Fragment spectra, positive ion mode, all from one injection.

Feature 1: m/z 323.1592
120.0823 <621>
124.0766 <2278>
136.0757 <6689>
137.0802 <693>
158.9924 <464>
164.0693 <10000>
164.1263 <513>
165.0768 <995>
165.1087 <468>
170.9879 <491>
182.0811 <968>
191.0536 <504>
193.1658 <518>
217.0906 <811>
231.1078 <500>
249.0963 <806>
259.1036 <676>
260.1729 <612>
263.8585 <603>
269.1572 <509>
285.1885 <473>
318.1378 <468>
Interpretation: Ion formula C16H23N2O5+; adduct and structure open. A better scan would help confirm this. Retention time: 188 s.

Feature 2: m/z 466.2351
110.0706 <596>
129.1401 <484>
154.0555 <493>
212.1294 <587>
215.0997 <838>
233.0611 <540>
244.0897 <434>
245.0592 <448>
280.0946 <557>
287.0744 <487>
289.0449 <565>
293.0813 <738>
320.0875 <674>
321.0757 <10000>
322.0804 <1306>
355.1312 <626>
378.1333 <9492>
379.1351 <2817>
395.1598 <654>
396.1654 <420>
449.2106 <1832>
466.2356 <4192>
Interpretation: Tentative composition C26H32N3O5+. A better scan would help confirm this. Estimated probability 0.69. Retention time: 174 s.
Assigned peaks: 110.0706: C5H8N3+ | 245.0592: C17H9O2+ | 293.0813: C18H13O4+ | 321.0757: C19H13O5+ | 378.1333: C22H20NO5+ (C4H12N2 lost) | 395.1598: C22H23N2O5+ (C4H9N lost) | 466.2356: precursor

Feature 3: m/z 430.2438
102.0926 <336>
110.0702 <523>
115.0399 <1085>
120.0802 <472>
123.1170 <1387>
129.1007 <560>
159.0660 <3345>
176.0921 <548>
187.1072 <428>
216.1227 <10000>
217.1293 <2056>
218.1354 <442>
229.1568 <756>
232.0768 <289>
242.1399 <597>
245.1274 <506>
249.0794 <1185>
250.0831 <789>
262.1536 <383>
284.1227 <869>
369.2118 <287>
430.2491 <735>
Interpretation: Tentatively COC(=O)CCC(=O)OCCN1C(C)(C)CC(OC(=O)CCC(=O)OC)CC1(C)C (C21H35NO8, [M+H]+). Likely class: Carboxylic acids and derivatives. A better scan would help confirm this. Estimated probability 0.62. Retention time: 201 s.
Assigned peaks: 115.0399: C5H7O3+ | 120.0802: C8H10N+ | 123.1170: C9H15+ | 159.0660: C7H11O4+ | 176.0921: C7H14NO4+ | 216.1227: C10H18NO4+
Candidates for C21H35NO8 [M+H]+, with the chance of each: 62% COC(=O)CCC(=O)OCCN1C(C)(C)CC(OC(=O)CCC(=O)OC)CC1(C)C | 38% something else

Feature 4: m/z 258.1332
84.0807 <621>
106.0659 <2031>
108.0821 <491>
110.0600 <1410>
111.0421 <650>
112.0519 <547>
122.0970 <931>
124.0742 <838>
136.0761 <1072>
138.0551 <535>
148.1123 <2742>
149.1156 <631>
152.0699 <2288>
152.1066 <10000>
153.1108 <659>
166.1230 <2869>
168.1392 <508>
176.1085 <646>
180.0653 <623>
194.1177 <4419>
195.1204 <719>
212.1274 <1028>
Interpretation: C12H20NO5+; most likely C12H19NO5 as [M+H]+. No structure assigned. Estimated probability 0.86. Retention time: 193 s.
Assigned peaks: 84.0807: C5H10N+ | 106.0659: C7H8N+ | 110.0600: C6H8NO+ | 122.0970: C8H12N+ | 136.0761: C8H10NO+ | 138.0551: C7H8NO2+ | 148.1123: C10H14N+ | 152.0699: C8H10NO2+ | 152.1066: C9H14NO+ | 166.1230: C10H16NO+ (C2H4O4 lost) | 168.1392: C10H18NO+ (C2H2O4 lost) | 180.0653: C9H10NO3+ (C3H10O2 lost) | 194.1177: C11H16NO2+ (CH2O2 + H2O lost) | 212.1274: C11H18NO3+ (CH2O2 lost)

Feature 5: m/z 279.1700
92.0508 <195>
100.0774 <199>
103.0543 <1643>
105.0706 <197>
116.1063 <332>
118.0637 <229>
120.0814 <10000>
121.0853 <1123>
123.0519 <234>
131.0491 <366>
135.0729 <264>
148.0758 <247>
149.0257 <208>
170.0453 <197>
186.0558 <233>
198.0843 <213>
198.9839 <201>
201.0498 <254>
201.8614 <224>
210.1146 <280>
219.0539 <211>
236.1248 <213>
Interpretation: [M+H]+ of C15H22N2O3; a weak lead is 2-[[(2S)-2-amino-3-phenylpropanoyl]amino]hexanoic acid, CCCCC(NC(=O)C(N)Cc1ccccc1)C(=O)O or something close to it. Likely class: Carboxylic acids and derivatives. Estimated probability 0.52. Retention time: 159 s.
Assigned peaks: 103.0543: C8H7+ | 120.0814: C8H10N+

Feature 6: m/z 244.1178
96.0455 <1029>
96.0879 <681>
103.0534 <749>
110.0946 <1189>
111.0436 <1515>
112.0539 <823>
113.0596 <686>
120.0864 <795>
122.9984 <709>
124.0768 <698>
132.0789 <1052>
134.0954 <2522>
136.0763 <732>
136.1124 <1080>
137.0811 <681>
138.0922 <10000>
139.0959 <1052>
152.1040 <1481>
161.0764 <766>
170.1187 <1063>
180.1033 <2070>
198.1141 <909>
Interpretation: Tentative composition C11H18NO5+. A better scan would help confirm this. Estimated probability 0.78. Retention time: 136 s.
Assigned peaks: 103.0534: C8H7+ | 111.0436: C6H7O2+ | 113.0596: C6H9O2+ | 136.0763: C8H10NO+ | 136.1124: C9H14N+ | 137.0811: C5H13O4+ | 138.0922: C8H12NO+

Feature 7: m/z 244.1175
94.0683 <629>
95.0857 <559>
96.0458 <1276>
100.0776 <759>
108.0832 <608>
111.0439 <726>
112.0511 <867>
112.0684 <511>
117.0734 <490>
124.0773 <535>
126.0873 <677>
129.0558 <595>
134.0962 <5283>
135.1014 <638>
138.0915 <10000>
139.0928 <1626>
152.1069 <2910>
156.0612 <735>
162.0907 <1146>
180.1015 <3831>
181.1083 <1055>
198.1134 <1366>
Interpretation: C11H18NO5+; most likely C11H17NO5 as [M+H]+. No structure assigned. Estimated probability 0.86. Retention time: 169 s.
Assigned peaks: 95.0857: C7H11+ | 111.0439: C6H7O2+ | 134.0962: C9H12N+ | 138.0915: C8H12NO+ | 152.1069: C9H14NO+ (C2H4O4 lost) | 162.0907: C10H12NO+ (CH6O4 lost) | 180.1015: C10H14NO2+ (CH2O2 + H2O lost) | 198.1134: C10H16NO3+ (CH2O2 lost)

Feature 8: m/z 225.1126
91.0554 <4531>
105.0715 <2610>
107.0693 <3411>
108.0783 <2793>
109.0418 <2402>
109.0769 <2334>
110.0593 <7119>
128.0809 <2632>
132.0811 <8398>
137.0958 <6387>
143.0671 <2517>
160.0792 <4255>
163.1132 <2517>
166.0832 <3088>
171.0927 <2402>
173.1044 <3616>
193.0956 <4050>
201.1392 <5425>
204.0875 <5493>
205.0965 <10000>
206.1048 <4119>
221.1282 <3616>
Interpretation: Tentative composition C12H17O4+. A better scan would help confirm this. Much of the strong signal is not assigned to this ion. Retention time: 177 s.

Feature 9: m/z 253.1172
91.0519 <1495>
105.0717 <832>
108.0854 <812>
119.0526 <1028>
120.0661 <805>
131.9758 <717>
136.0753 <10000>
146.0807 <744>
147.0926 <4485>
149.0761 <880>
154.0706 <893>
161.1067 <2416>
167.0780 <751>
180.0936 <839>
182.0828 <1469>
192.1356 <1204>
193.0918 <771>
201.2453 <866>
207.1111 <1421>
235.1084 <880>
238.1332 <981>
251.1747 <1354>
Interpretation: Tentative composition C12H17N2O4+. Likely class: Carboxylic acids and derivatives. Estimated probability 0.54. Retention time: 165 s.
Assigned peaks: 120.0661: C4H10NO3+ | 136.0753: C8H10NO+ | 146.0807: C6H12NO3+ | 147.0926: C9H11N2+ | 161.1067: C10H13N2+ (C2H4O4 lost) | 235.1084: C12H15N2O3+ (H2O lost)
Candidates for C12H16N2O4 [M+H]+, with the chance of each: 10% CC(N)C(=O)NC(Cc1ccc(O)cc1)C(=O)O | 90% something else

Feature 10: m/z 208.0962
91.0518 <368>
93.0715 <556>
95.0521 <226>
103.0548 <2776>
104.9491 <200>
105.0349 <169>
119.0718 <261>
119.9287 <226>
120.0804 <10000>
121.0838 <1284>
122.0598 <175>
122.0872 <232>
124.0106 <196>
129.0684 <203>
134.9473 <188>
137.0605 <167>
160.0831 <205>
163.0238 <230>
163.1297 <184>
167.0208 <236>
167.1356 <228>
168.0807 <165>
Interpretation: Likely N-acetylphenylalanine, CC(=O)NC(Cc1ccccc1)C(=O)O (C11H13NO3, [M+H]+). Likely class: Carboxylic acids and derivatives. A better scan would help confirm this. Estimated probability 0.76. Retention time: 169 s.
Assigned peaks: 103.0548: C8H7+ | 120.0804: C8H10N+ phenylalanine immonium
Candidates for C11H13NO3 [M+H]+, with the chance of each: 76% N-acetylphenylalanine, CC(=O)NC(Cc1ccccc1)C(=O)O | 24% something else

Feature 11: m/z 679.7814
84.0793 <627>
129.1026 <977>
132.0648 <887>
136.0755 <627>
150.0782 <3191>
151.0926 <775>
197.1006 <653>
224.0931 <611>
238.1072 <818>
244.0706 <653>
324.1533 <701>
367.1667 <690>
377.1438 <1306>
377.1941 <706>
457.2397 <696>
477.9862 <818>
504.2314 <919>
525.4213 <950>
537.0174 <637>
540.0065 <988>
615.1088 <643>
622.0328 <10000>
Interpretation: By mass alone: 136.0755 C8H10NO+, 129.1026 C6H13N2O+. Retention time: 166 s.

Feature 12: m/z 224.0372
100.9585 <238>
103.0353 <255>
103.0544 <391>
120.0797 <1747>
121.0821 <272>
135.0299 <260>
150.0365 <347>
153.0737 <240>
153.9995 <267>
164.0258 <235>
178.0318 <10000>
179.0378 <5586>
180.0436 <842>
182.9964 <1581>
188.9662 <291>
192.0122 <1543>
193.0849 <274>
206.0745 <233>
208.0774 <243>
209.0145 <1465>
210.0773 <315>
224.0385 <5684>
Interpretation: C10H10NO3S+; most likely C10H9NO3S as [M+H]+. No structure assigned. A better scan would help confirm this. Estimated probability 0.88. Retention time: 200 s.
Assigned peaks: 178.0318: C9H8NOS+ (CH2O2 lost) | 192.0122: C9H6NO2S+ (CH4O lost) | 209.0145: C9H7NO3S+• | 224.0385: precursor

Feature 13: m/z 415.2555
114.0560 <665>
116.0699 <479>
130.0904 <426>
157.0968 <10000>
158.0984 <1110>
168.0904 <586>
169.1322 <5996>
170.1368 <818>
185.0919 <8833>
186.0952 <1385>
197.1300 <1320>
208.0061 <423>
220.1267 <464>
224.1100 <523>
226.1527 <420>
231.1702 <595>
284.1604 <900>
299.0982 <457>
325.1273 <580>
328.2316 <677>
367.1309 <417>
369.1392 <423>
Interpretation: Tentative composition C19H35N4O6+. A better scan would help confirm this. Estimated probability 0.76. Retention time: 162 s.
Assigned peaks: 116.0699: C5H10NO2+ | 157.0968: C7H13N2O2+ | 185.0919: C8H13N2O3+ | 231.1702: C11H23N2O3+ | 284.1604: C13H22N3O4+

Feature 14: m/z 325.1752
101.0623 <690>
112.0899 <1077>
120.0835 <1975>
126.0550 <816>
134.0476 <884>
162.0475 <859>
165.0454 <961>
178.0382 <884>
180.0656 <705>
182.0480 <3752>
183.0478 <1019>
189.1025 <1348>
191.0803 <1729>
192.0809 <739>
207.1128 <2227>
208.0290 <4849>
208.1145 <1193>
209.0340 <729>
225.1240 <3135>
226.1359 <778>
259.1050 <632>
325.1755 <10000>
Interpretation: Tentative composition C16H25N2O5+. A better scan would help confirm this. Retention time: 163 s.

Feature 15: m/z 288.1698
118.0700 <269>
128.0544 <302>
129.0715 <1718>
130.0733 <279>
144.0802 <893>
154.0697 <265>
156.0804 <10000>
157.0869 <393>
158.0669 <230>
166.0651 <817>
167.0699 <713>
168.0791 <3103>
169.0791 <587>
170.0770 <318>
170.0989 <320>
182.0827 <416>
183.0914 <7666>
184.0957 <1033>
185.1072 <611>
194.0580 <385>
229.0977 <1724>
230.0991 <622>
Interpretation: C16H22N3O2+; most likely C16H21N3O2 as [M+H]+. No structure assigned. A better scan would help confirm this. Estimated probability 0.73. Retention time: 156 s.
Assigned peaks: 144.0802: C10H10N+ | 156.0804: C11H10N+ | 183.0914: C12H11N2+ | 185.1072: C12H13N2+ | 229.0977: C13H13N2O2+ (C3H9N lost)

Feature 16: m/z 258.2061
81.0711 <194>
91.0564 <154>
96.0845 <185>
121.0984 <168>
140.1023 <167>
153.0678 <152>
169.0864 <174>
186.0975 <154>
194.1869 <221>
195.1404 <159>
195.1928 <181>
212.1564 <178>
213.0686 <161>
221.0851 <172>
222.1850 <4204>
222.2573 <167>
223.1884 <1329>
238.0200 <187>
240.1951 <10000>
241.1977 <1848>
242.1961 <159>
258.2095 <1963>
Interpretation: Ion formula C14H28NO3+; adduct and structure open. A better scan would help confirm this. Estimated probability 0.96. Retention time: 174 s.
Assigned peaks: 222.1850: C14H24NO+ (2 H2O lost) | 240.1951: C14H26NO2+ (H2O lost) | 258.2095: precursor

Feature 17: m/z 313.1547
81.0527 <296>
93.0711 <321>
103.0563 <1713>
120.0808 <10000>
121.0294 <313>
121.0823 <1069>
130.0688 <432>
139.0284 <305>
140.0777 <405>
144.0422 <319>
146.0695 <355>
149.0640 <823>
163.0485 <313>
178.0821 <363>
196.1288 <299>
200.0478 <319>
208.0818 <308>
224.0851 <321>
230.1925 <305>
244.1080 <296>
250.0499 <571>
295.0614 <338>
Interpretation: [M+H]+ of C18H20N2O3; a weak lead is Phe-Phe, NC(Cc1ccccc1)C(=O)NC(Cc1ccccc1)C(=O)O or something close to it. Likely class: Carboxylic acids and derivatives. Estimated probability 0.58. Retention time: 189 s.
Assigned peaks: 120.0808: C8H10N+
Candidates for C18H20N2O3 [M+H]+, with the chance of each: 58% Phe-Phe, NC(Cc1ccccc1)C(=O)NC(Cc1ccccc1)C(=O)O | 42% something else

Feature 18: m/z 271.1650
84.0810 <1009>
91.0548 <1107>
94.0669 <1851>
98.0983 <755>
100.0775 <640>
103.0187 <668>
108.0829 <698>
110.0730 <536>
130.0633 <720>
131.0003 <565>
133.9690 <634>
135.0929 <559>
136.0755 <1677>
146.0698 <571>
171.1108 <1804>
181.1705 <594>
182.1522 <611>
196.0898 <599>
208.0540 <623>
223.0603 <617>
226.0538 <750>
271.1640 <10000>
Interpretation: Tentative composition C13H23N2O4+. Another ion of the same compound would help confirm this. Retention time: 137 s.

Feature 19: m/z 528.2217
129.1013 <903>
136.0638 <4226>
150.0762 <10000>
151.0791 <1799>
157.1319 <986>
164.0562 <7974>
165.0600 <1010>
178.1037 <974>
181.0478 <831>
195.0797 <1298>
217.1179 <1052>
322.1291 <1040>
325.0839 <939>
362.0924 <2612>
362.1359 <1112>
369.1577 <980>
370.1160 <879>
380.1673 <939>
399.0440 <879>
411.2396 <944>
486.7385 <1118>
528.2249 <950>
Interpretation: By mass alone: 150.0762 C5H12NO4+. Retention time: 163 s.

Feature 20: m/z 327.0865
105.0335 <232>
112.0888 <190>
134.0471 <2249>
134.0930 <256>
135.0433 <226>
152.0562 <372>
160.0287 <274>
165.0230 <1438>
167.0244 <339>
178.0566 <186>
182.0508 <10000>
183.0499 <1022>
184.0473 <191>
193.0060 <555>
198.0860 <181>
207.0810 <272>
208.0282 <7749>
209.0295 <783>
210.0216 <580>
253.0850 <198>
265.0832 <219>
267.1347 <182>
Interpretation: C11H15N6O4S+; most likely C11H14N6O4S as [M+H]+. No structure assigned. Estimated probability 0.74. Retention time: 164 s.
Assigned peaks: 165.0230: C6H5N4S+ | 182.0508: C8H10N2OS+• | 193.0060: C8H5N2O2S+ | 208.0282: C7H6N5OS+
Candidates for C11H14N6O4S [M+H]+, with the chance of each: 50% CSc1nc(NC(=O)NC(C(=O)O)C(C)O)c2[nH]cnc2n1 | 50% something else

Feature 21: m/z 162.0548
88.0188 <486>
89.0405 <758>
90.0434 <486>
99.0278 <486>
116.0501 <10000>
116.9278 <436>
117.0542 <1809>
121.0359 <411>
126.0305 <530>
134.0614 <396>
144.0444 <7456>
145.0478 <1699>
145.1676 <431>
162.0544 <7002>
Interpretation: C9H8NO2+; most likely C9H7NO2 as [M+H]+. No structure assigned. Likely class: Quinolines and derivatives. A better scan would help confirm this. Estimated probability 0.93. Retention time: 149 s.
Assigned peaks: 116.0501: C8H6N+ (CH2O2 lost) | 144.0444: C9H6NO+ (H2O lost) | 162.0544: precursor
Candidates for C9H7NO2 [M+H]+, with the chance of each: 12% 2,8-Quinolinediol, O=c1ccc2cccc(O)c2[nH]1 | 4% quinoline-2,6-diol, Oc1ccc2nc(O)ccc2c1 | 4% Quinoline-4,8-diol, Oc1ccnc2c(O)cccc12 | 80% something else

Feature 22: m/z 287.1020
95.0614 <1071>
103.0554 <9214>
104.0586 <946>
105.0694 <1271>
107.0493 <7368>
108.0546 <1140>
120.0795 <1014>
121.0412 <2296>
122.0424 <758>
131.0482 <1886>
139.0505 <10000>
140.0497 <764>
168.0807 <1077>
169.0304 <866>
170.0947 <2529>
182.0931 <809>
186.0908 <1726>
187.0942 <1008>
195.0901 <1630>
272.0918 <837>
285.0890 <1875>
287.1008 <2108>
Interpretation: Tentative composition C15H15N2O4+. Estimated probability 0.54. Retention time: 140 s.
Assigned peaks: 105.0694: C8H9+ | 107.0493: C7H7O+ | 131.0482: C9H7O+ | 139.0505: C6H7N2O2+ | 140.0497: C10H6N+ | 168.0807: C12H10N+ | 186.0908: C12H12NO+ | 287.1008: precursor

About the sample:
Sample origin: Mus musculus
Acquired on: impact
Method: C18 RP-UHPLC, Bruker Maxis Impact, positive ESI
Material: caecum tissue
Extract: methanol-water (1:1)
Health: healthy
Study: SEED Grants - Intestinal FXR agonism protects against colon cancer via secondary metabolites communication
Keywords: SEED Grants, Mouse, GNPS, Metabolomics
Repository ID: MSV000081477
